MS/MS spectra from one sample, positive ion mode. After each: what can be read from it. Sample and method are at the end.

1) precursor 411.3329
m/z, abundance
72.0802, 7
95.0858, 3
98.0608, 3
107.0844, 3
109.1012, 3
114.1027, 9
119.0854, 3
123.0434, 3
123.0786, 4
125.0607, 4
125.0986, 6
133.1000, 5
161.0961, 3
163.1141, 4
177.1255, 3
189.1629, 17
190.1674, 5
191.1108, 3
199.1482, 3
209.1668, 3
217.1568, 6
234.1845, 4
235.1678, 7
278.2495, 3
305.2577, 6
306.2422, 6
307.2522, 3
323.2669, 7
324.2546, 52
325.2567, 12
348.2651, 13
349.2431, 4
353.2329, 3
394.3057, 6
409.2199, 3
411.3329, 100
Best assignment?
The ion is C22H43N4O3+. A better scan would help confirm this. (p = 0.96). tR 4.5 min.

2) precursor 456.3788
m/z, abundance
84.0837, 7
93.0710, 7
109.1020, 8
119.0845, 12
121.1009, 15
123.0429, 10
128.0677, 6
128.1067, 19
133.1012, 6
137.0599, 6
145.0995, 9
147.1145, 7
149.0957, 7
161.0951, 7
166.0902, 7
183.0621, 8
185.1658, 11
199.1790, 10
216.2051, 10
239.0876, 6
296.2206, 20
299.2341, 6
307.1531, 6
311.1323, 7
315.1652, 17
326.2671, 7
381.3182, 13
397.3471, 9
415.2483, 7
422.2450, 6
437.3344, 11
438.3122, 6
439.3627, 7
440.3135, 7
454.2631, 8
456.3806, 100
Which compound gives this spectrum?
The ion is C25H50N3O4+. A better scan would help confirm this. tR 4.5 min.

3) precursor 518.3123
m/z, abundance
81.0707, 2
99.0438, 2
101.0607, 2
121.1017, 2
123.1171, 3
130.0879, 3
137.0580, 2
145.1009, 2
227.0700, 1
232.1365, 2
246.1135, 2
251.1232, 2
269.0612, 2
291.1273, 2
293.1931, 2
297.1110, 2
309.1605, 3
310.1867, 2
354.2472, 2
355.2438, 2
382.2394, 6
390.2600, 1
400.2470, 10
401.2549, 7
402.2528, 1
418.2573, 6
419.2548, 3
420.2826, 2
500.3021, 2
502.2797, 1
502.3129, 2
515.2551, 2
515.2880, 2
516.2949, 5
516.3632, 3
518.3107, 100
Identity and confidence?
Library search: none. No formula scored well. Losses from the precursor: H2O to 500.3021. By mass alone: 145.1009 C11H13+, 123.1171 C9H15+, 121.1017 C9H13+, 99.0438 C5H7O2+. tR 4.6 min.

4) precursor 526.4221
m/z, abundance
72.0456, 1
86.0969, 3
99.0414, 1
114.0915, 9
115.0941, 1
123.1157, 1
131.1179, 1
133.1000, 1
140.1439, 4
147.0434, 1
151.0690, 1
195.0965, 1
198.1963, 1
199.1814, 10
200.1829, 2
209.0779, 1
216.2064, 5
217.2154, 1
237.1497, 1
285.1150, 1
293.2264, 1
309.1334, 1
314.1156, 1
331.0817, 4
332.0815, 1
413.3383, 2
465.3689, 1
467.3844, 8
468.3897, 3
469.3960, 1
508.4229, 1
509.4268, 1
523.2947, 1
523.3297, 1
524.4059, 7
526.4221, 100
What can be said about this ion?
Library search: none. No formula scored well. By mass alone: 140.1439 C9H18N+, 131.1179 C6H15N2O+, 114.0915 C6H12NO+, 86.0969 C5H12N+. tR 4.6 min.

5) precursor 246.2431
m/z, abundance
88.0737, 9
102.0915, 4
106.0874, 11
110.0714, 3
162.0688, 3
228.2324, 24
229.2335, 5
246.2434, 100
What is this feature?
The ion is C14H32NO2+. A better scan would help confirm this. tR 4.6 min.

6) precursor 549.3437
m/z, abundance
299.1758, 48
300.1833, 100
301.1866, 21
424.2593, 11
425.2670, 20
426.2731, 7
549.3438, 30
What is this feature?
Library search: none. Candidate ion formulas, none certain: C32H45N4O4+, score 0.09. tR 4.6 min.

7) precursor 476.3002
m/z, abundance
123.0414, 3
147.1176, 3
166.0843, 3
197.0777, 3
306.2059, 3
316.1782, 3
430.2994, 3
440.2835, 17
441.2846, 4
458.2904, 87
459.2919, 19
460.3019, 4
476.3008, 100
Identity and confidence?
Likely formula C27H41NO6 ([M+H]+, ion C27H42NO6+). A better scan would help confirm this. (p = 0.71). tR 4.8 min.

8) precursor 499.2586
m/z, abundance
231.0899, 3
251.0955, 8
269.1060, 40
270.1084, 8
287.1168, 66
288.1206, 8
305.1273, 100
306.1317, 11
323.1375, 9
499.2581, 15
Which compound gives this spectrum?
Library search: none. Candidate ion formulas, none certain: C23H39N4O6S+, score 0.14. tR 4.8 min.

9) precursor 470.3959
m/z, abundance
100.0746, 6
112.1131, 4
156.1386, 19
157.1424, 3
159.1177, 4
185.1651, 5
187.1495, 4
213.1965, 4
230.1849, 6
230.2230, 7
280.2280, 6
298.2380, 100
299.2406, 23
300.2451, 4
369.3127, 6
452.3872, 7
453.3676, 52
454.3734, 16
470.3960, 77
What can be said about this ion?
Ion formula probably C26H52N3O4+. (p = 0.60). tR 4.8 min.

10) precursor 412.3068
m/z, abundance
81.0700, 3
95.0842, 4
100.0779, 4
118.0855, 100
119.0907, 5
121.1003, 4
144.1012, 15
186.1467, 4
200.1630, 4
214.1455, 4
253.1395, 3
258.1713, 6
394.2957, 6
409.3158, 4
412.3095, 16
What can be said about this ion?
Likely formula C23H41NO5 ([M+H]+, ion C23H42NO5+). A better scan would help confirm this. (p = 0.73). tR 4.9 min.

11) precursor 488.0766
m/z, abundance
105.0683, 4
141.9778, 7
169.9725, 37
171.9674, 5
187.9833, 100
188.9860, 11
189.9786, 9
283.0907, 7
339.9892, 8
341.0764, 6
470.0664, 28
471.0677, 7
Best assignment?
Fragment formulas: 470.0664 C22H20N3O3S3+, 187.9833 C6H6NO2S2+, 169.9725 C6H4NOS2+. Ion formula probably C22H22N3O4S3+. (p = 0.57). tR 4.9 min.

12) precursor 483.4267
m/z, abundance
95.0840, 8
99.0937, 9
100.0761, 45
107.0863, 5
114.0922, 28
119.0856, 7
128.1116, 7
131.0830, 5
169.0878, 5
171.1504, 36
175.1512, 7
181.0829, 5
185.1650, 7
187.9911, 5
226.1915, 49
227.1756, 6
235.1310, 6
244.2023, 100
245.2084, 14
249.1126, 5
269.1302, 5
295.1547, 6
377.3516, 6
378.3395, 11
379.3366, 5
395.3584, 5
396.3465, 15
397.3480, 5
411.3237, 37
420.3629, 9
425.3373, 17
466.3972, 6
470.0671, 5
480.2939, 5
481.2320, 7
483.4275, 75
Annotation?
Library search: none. Candidate ion formulas, none certain: C27H55N4O3+, score 0.75. If right, neutral C27H54N4O3, [M+H]+. By mass alone: 119.0856 C9H11+, 100.0761 C5H10NO+. tR 5.0 min.

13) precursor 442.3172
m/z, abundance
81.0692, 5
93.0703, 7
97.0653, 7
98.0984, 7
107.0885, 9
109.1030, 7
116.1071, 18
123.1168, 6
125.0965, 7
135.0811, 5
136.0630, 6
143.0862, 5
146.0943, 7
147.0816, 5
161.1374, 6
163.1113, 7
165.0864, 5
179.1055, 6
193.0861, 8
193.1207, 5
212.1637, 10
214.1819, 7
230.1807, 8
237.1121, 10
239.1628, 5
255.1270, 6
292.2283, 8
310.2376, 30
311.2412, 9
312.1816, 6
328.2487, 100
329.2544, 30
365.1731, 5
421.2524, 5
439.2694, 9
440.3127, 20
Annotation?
Ion formula probably C24H44NO6+. (p = 0.55). tR 5.1 min.

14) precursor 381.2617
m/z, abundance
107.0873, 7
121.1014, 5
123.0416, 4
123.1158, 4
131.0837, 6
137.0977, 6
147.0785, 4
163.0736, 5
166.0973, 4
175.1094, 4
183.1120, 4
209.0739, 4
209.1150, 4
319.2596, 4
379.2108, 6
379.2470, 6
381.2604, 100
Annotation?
Ion formula probably C23H35F2O2+. A better scan would help confirm this. tR 5.1 min.

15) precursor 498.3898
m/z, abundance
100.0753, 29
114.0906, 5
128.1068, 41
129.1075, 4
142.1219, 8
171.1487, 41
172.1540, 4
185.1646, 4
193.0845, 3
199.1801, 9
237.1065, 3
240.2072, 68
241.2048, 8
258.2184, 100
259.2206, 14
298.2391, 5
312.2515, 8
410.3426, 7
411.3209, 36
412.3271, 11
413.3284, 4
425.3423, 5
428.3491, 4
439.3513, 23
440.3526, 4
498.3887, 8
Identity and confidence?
Assigned ions: 240.2072 C13H26N3O+, 171.1487 C9H19N2O+, 128.1068 C7H14NO+. Ion formula probably C27H52N3O5+. (p = 0.82). tR 5.2 min.

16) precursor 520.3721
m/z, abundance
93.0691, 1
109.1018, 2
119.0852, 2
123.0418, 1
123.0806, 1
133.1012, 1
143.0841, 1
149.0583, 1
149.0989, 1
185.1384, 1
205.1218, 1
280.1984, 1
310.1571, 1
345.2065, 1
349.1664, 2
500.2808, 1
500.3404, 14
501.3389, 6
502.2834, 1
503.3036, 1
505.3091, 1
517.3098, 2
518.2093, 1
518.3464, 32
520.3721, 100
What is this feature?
Ion formula probably C27H51N3NaO5+. This ion alone may not settle the call. tR 5.2 min.

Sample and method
Organism or sample type: Ceratotherium simum simum
Mass spectrometer: maXis
Preparation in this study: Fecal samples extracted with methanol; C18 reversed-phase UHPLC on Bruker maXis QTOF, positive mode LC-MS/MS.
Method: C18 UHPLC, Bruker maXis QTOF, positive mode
Extract: methanol
Material: feces
Study: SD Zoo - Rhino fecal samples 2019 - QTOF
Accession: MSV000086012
